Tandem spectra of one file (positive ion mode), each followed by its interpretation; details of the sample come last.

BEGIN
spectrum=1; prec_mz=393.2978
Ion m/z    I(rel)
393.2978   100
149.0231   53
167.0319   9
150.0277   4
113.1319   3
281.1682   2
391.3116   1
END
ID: C22H42NaO4+; most likely C22H42O4 as [M+Na]+. No structure assigned. tR 7.3 min.

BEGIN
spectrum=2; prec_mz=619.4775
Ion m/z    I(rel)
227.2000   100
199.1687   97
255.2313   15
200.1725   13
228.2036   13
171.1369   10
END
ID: Tentative composition C34H67O9+. This ion alone may not settle the call. tR 7.2 min.
Peak assignments: 171.1369 C10H19O2+; 199.1687 C12H23O2+; 227.2000 C14H27O2+; 255.2313 C16H31O2+

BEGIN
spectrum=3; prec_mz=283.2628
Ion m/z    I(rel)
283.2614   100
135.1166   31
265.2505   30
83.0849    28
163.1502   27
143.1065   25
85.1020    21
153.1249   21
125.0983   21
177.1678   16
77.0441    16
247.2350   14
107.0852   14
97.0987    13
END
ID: Ion formula C18H35O2+; adduct and structure open. tR 6.8 min.

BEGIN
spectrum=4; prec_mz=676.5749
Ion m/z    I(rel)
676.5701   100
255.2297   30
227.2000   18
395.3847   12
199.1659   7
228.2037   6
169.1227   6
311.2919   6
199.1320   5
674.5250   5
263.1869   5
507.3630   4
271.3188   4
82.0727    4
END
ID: Low-mass fragments fit 169.1227 C10H17O2+. tR 8.4 min.

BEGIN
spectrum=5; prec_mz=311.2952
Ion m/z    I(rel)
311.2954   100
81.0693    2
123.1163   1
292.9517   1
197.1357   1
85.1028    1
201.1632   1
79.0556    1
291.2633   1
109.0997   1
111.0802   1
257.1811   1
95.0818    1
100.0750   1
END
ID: Ion formula C20H39O2+; adduct and structure open. tR 6.8 min.

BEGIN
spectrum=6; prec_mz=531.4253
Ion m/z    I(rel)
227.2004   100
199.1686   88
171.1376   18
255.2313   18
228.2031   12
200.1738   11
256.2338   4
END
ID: Tentative composition C30H59O7+. tR 7.6 min.
Peak assignments: 171.1376 C10H19O2+; 199.1686 C12H23O2+; 227.2004 C14H27O2+; 255.2313 C16H31O2+
Chance of each structure for C30H58O7 [M+H]+: CCCCCCCCCCCC(=O)OCCOCCOCCOCCOC(=O)CCCCCCCCC, p=0.48; other, p=0.52

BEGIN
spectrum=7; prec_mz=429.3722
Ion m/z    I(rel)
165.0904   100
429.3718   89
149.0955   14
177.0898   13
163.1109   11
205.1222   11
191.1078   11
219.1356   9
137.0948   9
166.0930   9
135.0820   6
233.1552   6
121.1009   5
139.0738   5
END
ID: C29H49O2+; most likely C29H48O2 as [M+H]+. No structure assigned. tR 8.2 min.
Peak assignments: 121.1009 C9H13+; 149.0955 C10H13O+; 163.1109 C11H15O+; 165.0904 C10H13O2+; 177.0898 C11H13O2+; 191.1078 C12H15O2+; 205.1222 C13H17O2+; 429.3718 precursor
Chance of each structure for C29H48O2 [M+H]+: C=C(C)CCCC(C)CCCC(C)CCCC1(C)CCc2c(C)c(O)c(C)c(C)c2O1, p=0.30; C=C(C)C(CCC(C)CCCC(C)C)CCC1(C)CCc2c(C)c(O)c(C)c(C)c2O1, p=0.03; other, p=0.67

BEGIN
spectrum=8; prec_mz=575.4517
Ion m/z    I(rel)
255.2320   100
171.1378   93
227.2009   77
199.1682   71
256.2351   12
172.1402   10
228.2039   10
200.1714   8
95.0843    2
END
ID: Tentative composition C32H63O8+. tR 7.4 min.
Peak assignments: 171.1378 C10H19O2+; 199.1682 C12H23O2+; 227.2009 C14H27O2+; 255.2320 C16H31O2+
Chance of each structure for C32H62O8 [M+H]+: CCCCCCCCCCCCCC(=O)OCCOCCOCCOCCOCCOC(=O)CCCCCCC (in silico), p=0.16; other, p=0.84

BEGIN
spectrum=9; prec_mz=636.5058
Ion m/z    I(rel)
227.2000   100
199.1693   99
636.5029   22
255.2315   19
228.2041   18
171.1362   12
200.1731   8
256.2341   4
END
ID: [M+NH4]+ of C34H66O9; a weak lead is CCCCCCCCCCCC(=O)OCCOCCOCCOCCOCCOCCOC(=O)CCCCCCCCC or something close to it. tR 7.2 min.
Peak assignments: 199.1693 C12H23O2+; 227.2000 C14H27O2+; 255.2315 C16H31O2+; 636.5029 precursor
Chance of each structure for C34H66O9 [M+NH4]+: CCCCCCCCCCCC(=O)OCCOCCOCCOCCOCCOCCOC(=O)CCCCCCCCC, p=0.60; other, p=0.40

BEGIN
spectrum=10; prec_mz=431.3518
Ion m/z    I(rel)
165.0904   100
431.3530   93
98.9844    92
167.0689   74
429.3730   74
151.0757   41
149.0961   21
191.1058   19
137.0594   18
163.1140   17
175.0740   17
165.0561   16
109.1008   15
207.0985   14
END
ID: Tentative composition C28H47O3+. A better scan would help confirm this. tR 8.3 min.

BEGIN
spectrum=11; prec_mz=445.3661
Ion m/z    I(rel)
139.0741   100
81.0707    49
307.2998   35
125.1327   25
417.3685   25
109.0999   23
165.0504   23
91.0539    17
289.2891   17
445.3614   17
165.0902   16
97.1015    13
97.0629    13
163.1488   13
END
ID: Ion formula C29H49O3+; adduct and structure open. A better scan would help confirm this. tR 8.1 min.

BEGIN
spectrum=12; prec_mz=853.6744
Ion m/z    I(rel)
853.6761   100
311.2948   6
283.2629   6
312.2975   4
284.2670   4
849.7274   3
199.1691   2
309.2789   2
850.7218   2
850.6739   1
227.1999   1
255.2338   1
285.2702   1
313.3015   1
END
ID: [M+Na]+ of C48H94O10; a weak lead is CCCCCCCCCCCCCCCCCC(=O)OCCOCCOCCOCCOCCOCCOCCOC(=O)CCCCCCCCCCCCCCC or something close to it. This ion alone may not settle the call. tR 7.9 min.
Peak assignments: 199.1691 C12H23O2+; 227.1999 C14H27O2+; 283.2629 C18H35O2+; 309.2789 C20H37O2+; 311.2948 C20H39O2+

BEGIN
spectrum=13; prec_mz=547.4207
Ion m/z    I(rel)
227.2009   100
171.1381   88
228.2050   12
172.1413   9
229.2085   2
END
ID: [M+H]+ of C30H58O8; a weak lead is CCCCCCCCCCCC(=O)OCCOCCOCCOCCOCCOC(=O)CCCCCCC or something close to it. Likely class: Glycerolipids. tR 6.9 min.
Peak assignments: 171.1381 C10H19O2+; 227.2009 C14H27O2+
Chance of each structure for C30H58O8 [M+H]+: CCCCCCCCCCCC(=O)OCCOCCOCCOCCOCCOC(=O)CCCCCCC, p=0.70; CCCCCCCCCCCC(=O)OCCOCCOCCOCCOCCOC(=O)C(CC)CCCC, p=0.08; other, p=0.22

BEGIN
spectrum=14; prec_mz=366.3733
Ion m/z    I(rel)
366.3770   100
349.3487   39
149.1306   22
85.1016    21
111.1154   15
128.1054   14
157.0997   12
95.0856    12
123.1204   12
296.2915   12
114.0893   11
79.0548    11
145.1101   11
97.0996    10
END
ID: Low-mass fragments fit 95.0856 C7H11+, 85.1016 C6H13+, 79.0548 C6H7+. tR 8.1 min.

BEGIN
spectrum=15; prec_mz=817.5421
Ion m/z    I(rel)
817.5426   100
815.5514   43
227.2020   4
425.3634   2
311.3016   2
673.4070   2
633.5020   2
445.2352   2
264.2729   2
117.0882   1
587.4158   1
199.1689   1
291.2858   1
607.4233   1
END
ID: Tentative composition C42H82KO12+. This ion alone may not settle the call. tR 7.3 min.

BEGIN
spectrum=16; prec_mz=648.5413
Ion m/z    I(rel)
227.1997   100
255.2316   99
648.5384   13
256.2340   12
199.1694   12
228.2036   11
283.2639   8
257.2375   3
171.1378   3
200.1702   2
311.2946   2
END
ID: Tentative formulas, best first: C36H74NO8+ (64% of fragment height). Assuming C36H74NO8+: fragments: 283.2639 C18H35O2+, 255.2316 C16H31O2+, 227.1997 C14H27O2+, 199.1694 C12H23O2+. tR 8.4 min.

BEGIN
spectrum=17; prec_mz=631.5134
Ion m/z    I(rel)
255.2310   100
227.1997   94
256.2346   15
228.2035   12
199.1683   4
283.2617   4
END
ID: Tentative formulas, best first: C36H71O8+ (74% of fragment height). The first would be C36H70O8 as [M+H]+. Assuming C36H71O8+: assigned ions: 283.2617 C18H35O2+, 255.2310 C16H31O2+, 227.1997 C14H27O2+, 199.1683 C12H23O2+. tR 8.4 min.

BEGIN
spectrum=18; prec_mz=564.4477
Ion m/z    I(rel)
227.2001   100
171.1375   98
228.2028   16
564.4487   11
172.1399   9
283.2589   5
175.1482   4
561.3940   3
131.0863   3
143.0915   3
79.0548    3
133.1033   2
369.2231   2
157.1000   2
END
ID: [M+NH4]+ of C30H58O8; a weak lead is CCCCCCCCCCCC(=O)OCCOCCOCCOCCOCCOC(=O)CCCCCCC or something close to it. tR 6.9 min.
Peak assignments: 171.1375 C10H19O2+; 175.1482 C13H19+; 227.2001 C14H27O2+; 564.4487 precursor
Chance of each structure for C30H58O8 [M+NH4]+: CCCCCCCCCCCC(=O)OCCOCCOCCOCCOCCOC(=O)CCCCCCC, p=0.46; CCCCCCCCCCCC(=O)OCCOCCOCCOCCOCCOC(=O)C(CC)CCCC, p=0.07; other, p=0.47

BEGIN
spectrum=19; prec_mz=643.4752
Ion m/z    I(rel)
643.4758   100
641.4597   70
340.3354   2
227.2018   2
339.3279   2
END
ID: C34H68NaO9+; most likely C34H68O9 as [M+Na]+. No structure assigned. tR 7.2 min.

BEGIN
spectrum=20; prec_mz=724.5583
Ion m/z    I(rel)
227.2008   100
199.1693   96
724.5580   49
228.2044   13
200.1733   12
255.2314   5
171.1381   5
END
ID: Likely CCCCCCCCCCCC(=O)OCCOCCOCCOCCOCCOCCOCCOCCOC(=O)CCCCCCCCC or a close isomer (C38H74O11, [M+NH4]+). Likely class: Glycerolipids. tR 6.9 min.
Peak assignments: 171.1381 C10H19O2+; 199.1693 C12H23O2+; 227.2008 C14H27O2+; 255.2314 C16H31O2+; 724.5580 precursor
Chance of each structure for C38H74O11 [M+NH4]+: CCCCCCCCCCCC(=O)OCCOCCOCCOCCOCCOCCOCCOCCOC(=O)CCCCCCCCC, p=0.72; other, p=0.28

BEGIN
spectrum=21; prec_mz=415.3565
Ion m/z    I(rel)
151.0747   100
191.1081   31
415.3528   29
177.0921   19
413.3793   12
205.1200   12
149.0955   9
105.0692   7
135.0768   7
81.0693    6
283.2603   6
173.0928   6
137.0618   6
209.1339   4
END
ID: Tentative composition C28H47O2+. A better scan would help confirm this. tR 8.1 min.
Peak assignments: 81.0693 C6H9+; 105.0692 C8H9+; 149.0955 C10H13O+; 151.0747 C9H11O2+; 415.3528 precursor
Chance of each structure for C28H46O2 [M+H]+: CC(=CCCC1(C)CCc2cc(O)c(C)c(C)c2O1)CCCC(C)CCCC(C)C, p=0.11; CC(C)=CCCC(C)CCCC(C)CCCC1(C)CCc2cc(O)c(C)c(C)c2O1, p=0.11; CC(=CCCC(C)CCCC1(C)CCc2cc(O)c(C)c(C)c2O1)CCCC(C)C, p=0.11; CC(=CCCC(C)CCCC1(C)CCc2c(C)c(O)cc(C)c2O1)CCCC(C)C, p=0.06; dehydro-gamma-tocopherol, Cc1c(O)cc2c(c1C)OC(C)(CCCC(C)CCCC(C)CCCC(C)C)C=C2, p=0.05; other, p=0.56

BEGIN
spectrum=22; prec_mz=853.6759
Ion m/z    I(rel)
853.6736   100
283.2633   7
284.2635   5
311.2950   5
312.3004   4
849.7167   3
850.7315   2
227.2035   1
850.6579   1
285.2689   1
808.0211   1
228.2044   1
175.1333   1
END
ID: [M+Na]+ of C48H94O10; a weak lead is CCCCCCCCCCCCCCCCCC(=O)OCCOCCOCCOCCOCCOCCOCCOC(=O)CCCCCCCCCCCCCCC or something close to it. Likely class: Glycerolipids. This ion alone may not settle the call. tR 7.5 min.
Peak assignments: 175.1333 C9H19O3+; 283.2633 C18H35O2+; 311.2950 C20H39O2+; 853.6736 precursor

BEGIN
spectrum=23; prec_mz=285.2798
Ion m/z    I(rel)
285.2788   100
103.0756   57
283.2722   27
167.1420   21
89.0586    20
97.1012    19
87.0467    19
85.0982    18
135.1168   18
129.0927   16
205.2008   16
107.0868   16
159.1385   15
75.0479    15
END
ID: A weak lead: FA 18:0, C18H36O2, [M+H]+. tR 7.3 min.

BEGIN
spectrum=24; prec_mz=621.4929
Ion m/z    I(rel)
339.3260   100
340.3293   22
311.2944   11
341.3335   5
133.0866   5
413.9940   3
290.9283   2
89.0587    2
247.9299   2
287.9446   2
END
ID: C34H69O9+; most likely C34H68O9 as [M+H]+. No structure assigned. A better scan would help confirm this. tR 7.1 min.
Peak assignments: 311.2944 C20H39O2+; 339.3260 C22H43O2+
Chance of each structure for C34H68O9 [M+H]+: CCCCCCCCCCCCCCCCCCCC(=O)OCCOCCOCCOCCOCCOCCOCCO (in silico), p=0.15; other, p=0.85

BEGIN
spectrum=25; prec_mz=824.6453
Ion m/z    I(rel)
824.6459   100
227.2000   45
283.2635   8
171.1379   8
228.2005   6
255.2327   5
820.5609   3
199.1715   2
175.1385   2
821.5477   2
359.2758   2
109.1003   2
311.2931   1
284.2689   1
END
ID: C44H90NO12+; most likely C44H86O12 as [M+NH4]+. No structure assigned. tR 7.3 min.
Peak assignments: 171.1379 C10H19O2+; 227.2000 C14H27O2+; 255.2327 C16H31O2+; 283.2635 C18H35O2+; 824.6459 precursor
Chance of each structure for C44H86O12 [M+NH4]+: CCCCCCCCCCCCCC(=O)OCCOCCOCCOCCOCCOCCOCCOCCOCCOC(=O)CCCCCCCCCCC (in silico), p=0.19; other, p=0.81

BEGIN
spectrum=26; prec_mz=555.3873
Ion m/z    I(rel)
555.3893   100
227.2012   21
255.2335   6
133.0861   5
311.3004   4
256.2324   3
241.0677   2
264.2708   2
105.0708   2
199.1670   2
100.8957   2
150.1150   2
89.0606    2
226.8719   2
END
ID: Tentative composition C27H51N6O6+. The call may need more than this one scan. tR 7.2 min.
Peak assignments: 105.0708 C8H9+; 199.1670 C8H19N6+; 227.2012 C14H27O2+; 241.0677 C7H9N6O4+; 555.3893 precursor

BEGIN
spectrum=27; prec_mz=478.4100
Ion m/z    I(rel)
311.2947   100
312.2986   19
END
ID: Ion formula C26H56NO6+; adduct and structure open. Some main peaks are unassigned, so the spectrum may be mixed. tR 6.8 min.

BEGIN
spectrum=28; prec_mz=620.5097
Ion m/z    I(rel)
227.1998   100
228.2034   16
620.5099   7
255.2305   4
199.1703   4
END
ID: [M+NH4]+ of C34H66O8; a weak lead is CCCCCCCCCCCC(=O)OCCOCCOCCOCCOCCOC(=O)CCCCCCCCCCC or something close to it. Likely class: Fatty Acyls. tR 7.9 min.
Peak assignments: 227.1998 C14H27O2+; 255.2305 C16H31O2+; 620.5099 precursor
Chance of each structure for C34H66O8 [M+NH4]+: CCCCCCCCCCCC(=O)OCCOCCOCCOCCOCCOC(=O)CCCCCCCCCCC, p=0.57; other, p=0.43

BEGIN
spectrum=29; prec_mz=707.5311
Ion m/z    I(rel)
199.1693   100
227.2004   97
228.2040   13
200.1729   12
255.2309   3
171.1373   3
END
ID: Likely CCCCCCCCCCCC(=O)OCCOCCOCCOCCOCCOCCOCCOCCOC(=O)CCCCCCCCC or a close isomer (C38H74O11, [M+H]+). Likely class: Glycerolipids. tR 6.9 min.
Peak assignments: 199.1693 C12H23O2+; 227.2004 C14H27O2+
Chance of each structure for C38H74O11 [M+H]+: CCCCCCCCCCCC(=O)OCCOCCOCCOCCOCCOCCOCCOCCOC(=O)CCCCCCCCC, p=0.75; other, p=0.25

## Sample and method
Sample origin: Homo sapiens
Mass spectrometer: maXis
Sample: method: RP C18 LC-MS/MS positive, maXis qTOF; material: feces (swab extract); extract: 90% ethanol
Study: AMG 500 antibiotics 09222016
